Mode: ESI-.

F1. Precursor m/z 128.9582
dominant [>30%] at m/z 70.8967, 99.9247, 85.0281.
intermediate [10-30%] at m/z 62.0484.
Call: Likely inorganic or metal-containing ion. The spectrum may be mixed. Retention 24.5 min. Energy setting: 21.5.

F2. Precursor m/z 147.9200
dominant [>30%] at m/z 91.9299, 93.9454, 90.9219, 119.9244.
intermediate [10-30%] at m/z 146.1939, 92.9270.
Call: Likely inorganic or metal-containing ion. Retention 24.5 min. Energy setting: 21.5.

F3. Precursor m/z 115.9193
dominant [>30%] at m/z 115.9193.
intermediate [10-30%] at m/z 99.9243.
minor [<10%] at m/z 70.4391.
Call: Likely inorganic or metal-containing ion. A better scan would help confirm this. Retention 24.5 min. Energy setting: 21.5.

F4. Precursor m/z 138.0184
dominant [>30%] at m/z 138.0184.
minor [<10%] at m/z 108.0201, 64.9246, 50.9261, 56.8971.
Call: Likely inorganic or metal-containing ion. Retention 24.5 min. Energy setting: 21.5.

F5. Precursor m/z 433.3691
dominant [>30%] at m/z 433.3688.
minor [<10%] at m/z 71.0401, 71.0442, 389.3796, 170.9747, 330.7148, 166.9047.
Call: Tentative composition C28H49O3-. A better scan would help confirm this. Retention 24.5 min. Energy setting: 21.5.

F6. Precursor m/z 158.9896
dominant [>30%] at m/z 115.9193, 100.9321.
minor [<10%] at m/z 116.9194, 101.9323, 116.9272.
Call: Likely inorganic or metal-containing ion. The spectrum may be mixed. Retention 24.5 min. Energy setting: 21.5.

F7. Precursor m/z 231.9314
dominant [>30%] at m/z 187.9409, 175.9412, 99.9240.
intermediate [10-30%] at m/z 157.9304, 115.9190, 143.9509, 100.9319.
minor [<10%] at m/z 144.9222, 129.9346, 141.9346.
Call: Likely inorganic or metal-containing ion. Retention 24.5 min. Energy setting: 21.5.

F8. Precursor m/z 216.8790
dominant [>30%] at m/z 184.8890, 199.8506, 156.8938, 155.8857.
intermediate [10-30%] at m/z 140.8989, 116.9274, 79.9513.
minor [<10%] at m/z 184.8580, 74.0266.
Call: Likely inorganic or metal-containing ion. The spectrum may be mixed. Retention 24.5 min. Energy setting: 21.5.

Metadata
Source: Solanum lycopersicum
Instrument: Thermo Q Exactive Plus Orbitrap
Preparation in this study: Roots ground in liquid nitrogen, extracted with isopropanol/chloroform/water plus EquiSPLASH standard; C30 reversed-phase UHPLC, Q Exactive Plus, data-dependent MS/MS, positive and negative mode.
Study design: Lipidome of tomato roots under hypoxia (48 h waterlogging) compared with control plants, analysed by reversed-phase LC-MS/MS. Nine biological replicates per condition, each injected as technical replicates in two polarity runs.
Strain: Moneymaker
Method: C30 reversed phase, negative mode
Treatment: control (no waterlogging)
Extract: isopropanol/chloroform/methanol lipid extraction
Material: roots
Study: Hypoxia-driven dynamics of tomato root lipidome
